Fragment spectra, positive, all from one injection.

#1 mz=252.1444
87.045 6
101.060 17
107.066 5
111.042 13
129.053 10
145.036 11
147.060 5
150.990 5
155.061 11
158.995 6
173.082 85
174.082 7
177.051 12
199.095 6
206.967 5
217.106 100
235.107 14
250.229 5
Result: Best ion formula, uncertain: C10H22NO6+. The call may need more than this one scan. Retention 1.8 min.

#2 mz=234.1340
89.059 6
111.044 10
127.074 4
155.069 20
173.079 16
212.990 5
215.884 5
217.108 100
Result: Tentatively Lactone G (AA-DEG), O=C1CCCCC(=O)OCCOCCO1 (C10H16O5, [M+NH4]+). The call may need more than this one scan. Retention 2.3 min.
Assigned peaks: 217.108 = C10H17O5+ loss of NH3; 111.044 = C6H7O2+
Chance of each structure for C10H16O5 [M+NH4]+: 0.59 Lactone G (AA-DEG), O=C1CCCCC(=O)OCCOCCO1; 0.41 none of these

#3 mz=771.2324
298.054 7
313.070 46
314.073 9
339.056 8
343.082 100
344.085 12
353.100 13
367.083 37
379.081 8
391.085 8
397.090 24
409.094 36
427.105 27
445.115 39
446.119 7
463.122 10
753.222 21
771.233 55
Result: Tentatively 7-O-[alpha-rhamnosyl-(1->2)-glucosyl]isoscoparin, COc1cc(-c2cc(=O)c3c(O)c(C4OC(CO)C(O)C(O)C4O)c(OC4OC(CO)C(O)C(O)C4OC4OC(C)C(O)C(O)C4O)cc3o2)ccc1O or a related isomer (C34H42O20, [M+H]+). Likely class: Flavonoids. Retention 2.3 min.
Assigned peaks: 771.233 = C34H43O20+ precursor; 445.115 = C22H21O10+; 409.094 = C22H17O8+; 379.081 = C21H15O7+; 367.083 = C20H15O7+; 343.082 = C18H15O7+; 339.056 = C11H15O12+

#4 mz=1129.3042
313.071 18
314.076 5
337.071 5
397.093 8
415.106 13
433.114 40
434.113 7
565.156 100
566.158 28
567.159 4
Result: Composition C52H57O28+; not identified further. Some main peaks are unassigned, so the spectrum may be mixed. Retention 2.3 min.

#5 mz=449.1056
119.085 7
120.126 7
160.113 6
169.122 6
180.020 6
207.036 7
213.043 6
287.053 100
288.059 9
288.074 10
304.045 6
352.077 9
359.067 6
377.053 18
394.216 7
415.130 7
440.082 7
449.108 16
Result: Best ion formula, uncertain: C19H22NaO11+. Retention 2.5 min.
Assigned peaks: 449.108 = C19H22NaO11+ precursor; 287.053 = C13H12NaO6+; 169.122 = C10H17O2+; 119.085 = C9H11+

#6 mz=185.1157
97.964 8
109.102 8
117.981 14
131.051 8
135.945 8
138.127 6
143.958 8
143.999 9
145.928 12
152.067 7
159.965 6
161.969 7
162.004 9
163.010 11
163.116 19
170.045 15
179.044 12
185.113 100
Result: No confident formula. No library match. Retention 2.5 min.

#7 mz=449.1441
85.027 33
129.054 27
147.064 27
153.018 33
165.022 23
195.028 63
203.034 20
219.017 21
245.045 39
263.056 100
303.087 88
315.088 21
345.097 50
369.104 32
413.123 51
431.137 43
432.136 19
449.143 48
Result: Composition C22H25O10+; not identified further. Retention 2.8 min.

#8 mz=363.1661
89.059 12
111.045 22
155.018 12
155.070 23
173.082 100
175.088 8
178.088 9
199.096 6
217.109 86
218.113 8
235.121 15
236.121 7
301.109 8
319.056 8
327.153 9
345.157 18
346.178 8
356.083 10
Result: Losses from the precursor: C6H10O4 to 217.109. Tentative formulas, best first: C17H23N4O5+ (53% of fragment height). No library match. Retention 3.0 min.

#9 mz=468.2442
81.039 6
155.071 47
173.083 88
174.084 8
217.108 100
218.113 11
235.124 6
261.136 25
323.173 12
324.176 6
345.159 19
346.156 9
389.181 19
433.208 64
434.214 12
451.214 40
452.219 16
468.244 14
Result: Best ion formula, uncertain: C20H38NO11+. Another ion of the same compound would help confirm this. Retention 3.3 min.
Assigned peaks: 468.244 = C20H38NO11+ precursor; 434.214 = C20H34O10+•; 433.208 = C20H33O10+ loss of H2O + NH3; 389.181 = C18H29O9+ loss of C2H9NO2; 323.173 = C17H25NO5+•; 217.108 = C10H17O5+; 173.083 = C11H11NO+•; 155.071 = C8H11O3+

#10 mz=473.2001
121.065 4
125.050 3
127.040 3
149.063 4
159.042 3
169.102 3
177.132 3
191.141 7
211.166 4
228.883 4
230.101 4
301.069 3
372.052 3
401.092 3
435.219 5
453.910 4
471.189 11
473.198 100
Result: Composition C20H34NaO11+; not identified further. Another ion of the same compound would help confirm this. Retention 3.4 min.

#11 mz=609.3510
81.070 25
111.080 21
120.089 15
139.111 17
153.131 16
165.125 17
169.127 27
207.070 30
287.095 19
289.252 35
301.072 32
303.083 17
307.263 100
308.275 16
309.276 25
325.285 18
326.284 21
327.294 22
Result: By mass alone: 111.080 C7H11O+, 81.070 C6H9+. No confident formula. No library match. Retention 3.5 min.

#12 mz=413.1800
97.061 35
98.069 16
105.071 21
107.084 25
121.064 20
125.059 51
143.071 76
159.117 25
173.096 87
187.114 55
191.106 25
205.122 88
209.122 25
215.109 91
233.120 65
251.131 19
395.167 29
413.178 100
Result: By mass alone: 159.117 C12H15+, 143.071 C7H11O3+. No confident formula. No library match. Retention 3.5 min.

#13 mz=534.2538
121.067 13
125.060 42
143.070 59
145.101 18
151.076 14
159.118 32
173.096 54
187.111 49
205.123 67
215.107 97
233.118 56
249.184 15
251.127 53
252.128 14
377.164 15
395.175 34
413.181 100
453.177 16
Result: By mass alone: 159.118 C12H15+, 145.101 C11H13+, 143.070 C7H11O3+, 125.060 C7H9O2+. No confident formula. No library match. Retention 3.5 min.

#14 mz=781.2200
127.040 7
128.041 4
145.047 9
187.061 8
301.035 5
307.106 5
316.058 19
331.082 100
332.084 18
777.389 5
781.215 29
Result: Best ion formula, uncertain: C35H41O20+. Retention 3.8 min.
Assigned peaks: 781.215 = C35H41O20+ precursor; 331.082 = C17H15O7+; 316.058 = C16H12O7+•; 301.035 = C15H9O7+; 187.061 = C8H11O5+; 127.040 = C6H7O3+

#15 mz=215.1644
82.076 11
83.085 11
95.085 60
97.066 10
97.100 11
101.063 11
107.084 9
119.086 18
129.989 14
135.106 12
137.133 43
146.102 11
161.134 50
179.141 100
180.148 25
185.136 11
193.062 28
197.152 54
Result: Composition C12H23O3+; not identified further. A better scan would help confirm this. Retention 4.4 min.

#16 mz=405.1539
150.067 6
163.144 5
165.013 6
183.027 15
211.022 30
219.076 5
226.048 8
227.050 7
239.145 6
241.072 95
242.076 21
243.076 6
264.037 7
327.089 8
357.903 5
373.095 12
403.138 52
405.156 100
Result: Best ion formula, uncertain: C21H25O8+. A better scan would help confirm this. Retention 5.1 min.

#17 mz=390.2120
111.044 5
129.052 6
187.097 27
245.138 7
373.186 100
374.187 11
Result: C18H32NO8+; most likely C18H28O8 as [M+NH4]+. No structure assigned. A better scan would help confirm this. Retention 5.3 min.
Assigned peaks: 373.186 = C18H29O8+ loss of NH3; 245.138 = C12H21O5+; 187.097 = C9H15O4+; 111.044 = C6H7O2+

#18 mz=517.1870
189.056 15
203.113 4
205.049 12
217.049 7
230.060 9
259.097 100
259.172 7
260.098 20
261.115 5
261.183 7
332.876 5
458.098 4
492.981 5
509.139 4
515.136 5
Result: Best ion formula, uncertain: C30H29O8+. A better scan would help confirm this. Retention 6.2 min.
Assigned peaks: 259.097 = C15H15O4+; 189.056 = C11H9O3+

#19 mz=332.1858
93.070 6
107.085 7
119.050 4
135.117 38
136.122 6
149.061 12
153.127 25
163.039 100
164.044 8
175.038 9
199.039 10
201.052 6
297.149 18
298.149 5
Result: C19H26NO4+; most likely C19H22O4 as [M+NH4]+. No structure assigned. A better scan would help confirm this. Retention 6.2 min.
Assigned peaks: 297.149 = C19H21O3+ loss of H2O + NH3; 175.038 = C10H7O3+; 163.039 = C9H7O3+; 153.127 = C10H17O+; 149.061 = C9H9O2+; 135.117 = C10H15+; 119.050 = C8H7O+; 93.070 = C7H9+

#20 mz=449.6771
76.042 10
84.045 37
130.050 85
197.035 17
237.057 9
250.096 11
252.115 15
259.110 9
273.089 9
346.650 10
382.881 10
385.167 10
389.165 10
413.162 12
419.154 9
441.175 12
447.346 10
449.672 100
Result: By mass alone: 130.050 C5H8NO3+, 84.045 C4H6NO+. No confident formula. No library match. Retention 6.9 min.

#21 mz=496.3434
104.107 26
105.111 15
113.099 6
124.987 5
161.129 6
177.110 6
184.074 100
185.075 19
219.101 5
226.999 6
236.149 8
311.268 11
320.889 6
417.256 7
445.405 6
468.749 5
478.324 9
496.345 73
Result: By mass alone: 161.129 C7H17N2O2+, 104.107 C5H14NO+. No confident formula. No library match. Retention 7.3 min.

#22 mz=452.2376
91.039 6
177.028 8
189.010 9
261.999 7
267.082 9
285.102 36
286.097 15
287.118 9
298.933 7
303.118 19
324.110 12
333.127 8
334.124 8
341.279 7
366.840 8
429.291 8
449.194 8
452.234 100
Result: By mass alone: 91.039 C3H7O3+. No confident formula. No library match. Retention 8.2 min.

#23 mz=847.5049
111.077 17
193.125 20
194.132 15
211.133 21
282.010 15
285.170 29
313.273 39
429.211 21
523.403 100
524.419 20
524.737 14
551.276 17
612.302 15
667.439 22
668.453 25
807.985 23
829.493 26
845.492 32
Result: No confident formula. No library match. Retention 8.2 min.

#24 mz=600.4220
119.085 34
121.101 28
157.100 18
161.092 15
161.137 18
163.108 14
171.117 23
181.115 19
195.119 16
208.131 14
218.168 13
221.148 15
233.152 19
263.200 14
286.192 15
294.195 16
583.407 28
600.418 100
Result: By mass alone: 171.117 C13H15+, 163.108 C6H15N2O3+, 121.101 C9H13+, 119.085 C9H11+. No confident formula. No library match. Retention 9.5 min.

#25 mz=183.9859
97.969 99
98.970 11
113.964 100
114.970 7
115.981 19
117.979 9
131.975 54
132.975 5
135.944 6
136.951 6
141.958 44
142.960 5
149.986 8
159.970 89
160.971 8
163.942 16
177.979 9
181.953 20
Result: Likely inorganic or metal-containing ion. Retention 15.0 min.

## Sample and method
Sample origin: Citrus sinensis
Mass spectrometer: maXis 4G
Preparation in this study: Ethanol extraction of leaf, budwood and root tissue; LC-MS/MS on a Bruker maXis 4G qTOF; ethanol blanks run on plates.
Sample: genotype: rootstock Swingle; extract: ethanol; strain: Valencia scion; setting: orchard grove; material: Leaf; disease rating: 2.5
Project: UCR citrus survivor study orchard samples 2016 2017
